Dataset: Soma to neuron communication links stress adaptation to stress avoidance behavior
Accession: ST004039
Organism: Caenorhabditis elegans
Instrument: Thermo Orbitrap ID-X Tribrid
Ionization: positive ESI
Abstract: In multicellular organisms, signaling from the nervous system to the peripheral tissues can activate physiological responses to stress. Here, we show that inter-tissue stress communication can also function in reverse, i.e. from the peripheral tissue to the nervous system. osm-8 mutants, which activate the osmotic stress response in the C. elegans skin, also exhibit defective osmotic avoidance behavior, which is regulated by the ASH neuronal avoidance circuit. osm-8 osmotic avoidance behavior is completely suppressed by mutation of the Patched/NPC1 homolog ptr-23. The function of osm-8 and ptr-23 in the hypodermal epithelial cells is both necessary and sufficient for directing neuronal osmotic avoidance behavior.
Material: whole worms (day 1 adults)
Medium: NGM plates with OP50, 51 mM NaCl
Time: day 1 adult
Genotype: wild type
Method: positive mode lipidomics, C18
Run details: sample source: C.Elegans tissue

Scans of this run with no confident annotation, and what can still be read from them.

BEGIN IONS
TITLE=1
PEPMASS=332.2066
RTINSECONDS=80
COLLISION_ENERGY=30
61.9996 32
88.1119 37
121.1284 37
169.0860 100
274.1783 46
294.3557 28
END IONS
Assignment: Tentative composition C16H30NO6+. A better scan would help confirm this. The spectrum may be mixed.
Peak formulas, by exact mass: 169.0860 C9H13O3+ (C7H17NO3 lost); 88.1119 C5H14N+

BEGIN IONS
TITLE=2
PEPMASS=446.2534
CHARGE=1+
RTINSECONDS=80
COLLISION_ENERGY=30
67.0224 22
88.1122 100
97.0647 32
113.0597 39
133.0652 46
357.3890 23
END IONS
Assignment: Composition C25H36NO6+; not identified further. A better scan would help confirm this. The spectrum may be mixed.
Peak formulas, by exact mass: 133.0652 C9H9O+; 113.0597 C6H9O2+; 97.0647 C6H9O+

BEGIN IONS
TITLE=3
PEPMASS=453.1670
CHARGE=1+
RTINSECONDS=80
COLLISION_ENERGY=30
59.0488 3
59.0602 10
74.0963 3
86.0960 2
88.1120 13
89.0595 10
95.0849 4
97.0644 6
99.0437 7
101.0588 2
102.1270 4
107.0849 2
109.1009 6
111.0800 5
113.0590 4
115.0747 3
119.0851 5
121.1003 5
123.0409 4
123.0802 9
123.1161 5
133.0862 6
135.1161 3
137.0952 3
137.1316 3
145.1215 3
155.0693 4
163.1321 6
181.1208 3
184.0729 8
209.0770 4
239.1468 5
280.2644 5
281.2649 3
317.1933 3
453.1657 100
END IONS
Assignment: Fragments with one fitting formula: 163.1321 C8H19O3+, 135.1161 C10H15+, 123.0802 C8H11O+, 119.0851 C9H11+, 115.0747 C6H11O2+, 111.0800 C7H11O+, 109.1009 C8H13+, 107.0849 C8H11+, 99.0437 C5H7O2+, 97.0644 C6H9O+, 95.0849 C7H11+, 89.0595 C4H9O2+, 88.1120 C5H14N+, 86.0960 C5H12N+, 74.0963 C4H12N+, 59.0602 C2H7N2+, 59.0488 C3H7O+.

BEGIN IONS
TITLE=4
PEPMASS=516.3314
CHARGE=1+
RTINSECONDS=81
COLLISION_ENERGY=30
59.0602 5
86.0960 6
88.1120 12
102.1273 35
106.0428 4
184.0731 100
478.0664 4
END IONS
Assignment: Formula candidates: C30H46NO6+ (79% of fragment height). Assuming C30H46NO6+: peaks explained: 102.1273 C6H16N+, 88.1120 C5H14N+, 86.0960 C5H12N+. The spectrum may be mixed.

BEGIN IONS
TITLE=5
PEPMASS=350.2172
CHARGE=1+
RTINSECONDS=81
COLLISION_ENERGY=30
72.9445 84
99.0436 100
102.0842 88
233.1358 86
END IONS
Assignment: Tentative composition C16H32NO7+. A better scan would help confirm this. Some main peaks are unassigned, so the spectrum may be mixed.

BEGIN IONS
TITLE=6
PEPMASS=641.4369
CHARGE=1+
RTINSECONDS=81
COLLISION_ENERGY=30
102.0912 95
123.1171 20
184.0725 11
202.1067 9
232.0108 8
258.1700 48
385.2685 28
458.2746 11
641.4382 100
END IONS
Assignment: Formula candidates: C34H61N2O9+ (89% of fragment height). Assuming C34H61N2O9+: assigned ions: 458.2746 C23H40NO8+, 385.2685 C20H37N2O5+, 258.1700 C13H24NO4+, 202.1067 C9H16NO4+, 123.1171 C9H15+, 102.0912 C5H12NO+.

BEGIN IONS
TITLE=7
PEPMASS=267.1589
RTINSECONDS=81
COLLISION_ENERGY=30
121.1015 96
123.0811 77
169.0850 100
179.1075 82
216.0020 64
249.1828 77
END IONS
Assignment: Tentative composition C15H23O4+. The spectrum may be mixed.
Peak formulas, by exact mass: 169.0850 C9H13O3+ (C6H10O lost); 123.0811 C8H11O+ (C7H12O3 lost); 121.1015 C9H13+ (C6H10O4 lost)

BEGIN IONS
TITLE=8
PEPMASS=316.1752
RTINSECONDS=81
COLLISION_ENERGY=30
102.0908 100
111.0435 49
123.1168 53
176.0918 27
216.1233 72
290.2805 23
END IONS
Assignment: Tentative composition C15H26NO6+. The spectrum may be mixed.
Peak formulas, by exact mass: 216.1233 C10H18NO4+ (C5H8O2 lost); 176.0918 C7H14NO4+ (C8H12O2 lost); 123.1168 C9H15+ (C6H11NO6 lost); 111.0435 C6H7O2+; 102.0908 C5H12NO+

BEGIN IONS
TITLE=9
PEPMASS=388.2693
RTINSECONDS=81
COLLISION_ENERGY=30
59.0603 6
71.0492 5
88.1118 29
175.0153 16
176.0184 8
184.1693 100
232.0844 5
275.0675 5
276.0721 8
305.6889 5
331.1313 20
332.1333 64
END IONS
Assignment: Fragments with one fitting formula: 88.1118 C5H14N+, 59.0603 C2H7N2+. The spectrum may be mixed.

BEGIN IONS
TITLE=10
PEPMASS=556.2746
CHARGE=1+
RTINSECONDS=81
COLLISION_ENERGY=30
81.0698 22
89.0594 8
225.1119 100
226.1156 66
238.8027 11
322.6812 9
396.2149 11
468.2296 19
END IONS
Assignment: C27H42NO11+; most likely C27H38O11 as [M+NH4]+. No structure assigned. A better scan would help confirm this.
Peak formulas, by exact mass: 225.1119 C12H17O4+; 89.0594 C4H9O2+; 81.0698 C6H9+
Ranked candidates for C27H38O11 [M+NH4]+: C=CC(=O)OCC(CC)(COCCC(=O)OCC(CC)(COC(=O)C=C)COC(=O)C=C)COC(=O)C=C: 33%; C=CC(=O)OCCC(=O)OCC(CC)(COCC(CC)(COC(=O)C=C)COC(=O)C=C)COC(=O)C=C (in silico): 3%; none of these: 64%

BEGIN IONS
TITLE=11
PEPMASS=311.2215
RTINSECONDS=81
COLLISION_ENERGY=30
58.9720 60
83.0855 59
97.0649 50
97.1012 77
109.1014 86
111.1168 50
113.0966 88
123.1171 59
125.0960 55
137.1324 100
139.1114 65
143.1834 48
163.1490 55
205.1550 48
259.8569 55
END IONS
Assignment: Tentative composition C18H31O4+. The spectrum may be mixed.
Peak formulas, by exact mass: 139.1114 C9H15O+ (C9H16O3 lost); 137.1324 C10H17+ (C8H14O4 lost); 125.0960 C8H13O+ (C10H18O3 lost); 123.1171 C9H15+ (C9H16O4 lost); 113.0966 C7H13O+ (C11H18O3 lost); 111.1168 C8H15+; 109.1014 C8H13+; 97.1012 C7H13+; 97.0649 C6H9O+; 83.0855 C6H11+

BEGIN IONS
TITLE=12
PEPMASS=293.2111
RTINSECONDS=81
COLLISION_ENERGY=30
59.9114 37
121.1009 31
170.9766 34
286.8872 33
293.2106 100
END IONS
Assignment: Tentative composition C18H29O3+. A better scan would help confirm this. The spectrum may be mixed.

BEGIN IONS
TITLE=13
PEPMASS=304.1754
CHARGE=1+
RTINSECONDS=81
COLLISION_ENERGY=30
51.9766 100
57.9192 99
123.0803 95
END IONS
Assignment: Tentative composition C14H26NO6+. A better scan would help confirm this. The spectrum may be mixed.

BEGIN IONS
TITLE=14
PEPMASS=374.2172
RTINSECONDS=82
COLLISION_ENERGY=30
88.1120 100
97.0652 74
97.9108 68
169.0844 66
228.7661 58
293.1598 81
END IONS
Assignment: Tentative composition C18H32NO7+. A better scan would help confirm this. The spectrum may be mixed.
Peak formulas, by exact mass: 293.1598 C13H25O7+ (C5H7N lost); 97.0652 C6H9O+; 88.1120 C5H14N+

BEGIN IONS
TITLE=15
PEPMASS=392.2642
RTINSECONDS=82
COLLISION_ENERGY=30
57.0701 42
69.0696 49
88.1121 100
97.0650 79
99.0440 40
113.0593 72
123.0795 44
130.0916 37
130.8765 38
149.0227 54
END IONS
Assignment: Tentative composition C19H38NO7+. The spectrum may be mixed.
Peak formulas, by exact mass: 149.0227 C8H5O3+; 123.0795 C8H11O+; 113.0593 C6H9O2+; 99.0440 C5H7O2+; 97.0650 C6H9O+; 88.1121 C5H14N+; 69.0696 C5H9+; 57.0701 C4H9+

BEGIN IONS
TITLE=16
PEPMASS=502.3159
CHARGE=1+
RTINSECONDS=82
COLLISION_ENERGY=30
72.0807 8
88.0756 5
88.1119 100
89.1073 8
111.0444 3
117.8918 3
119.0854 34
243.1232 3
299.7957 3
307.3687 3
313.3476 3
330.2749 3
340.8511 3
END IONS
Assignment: Fragments with one fitting formula: 119.0854 C9H11+, 89.1073 C4H13N2+, 88.1119 C5H14N+, 72.0807 C4H10N+.
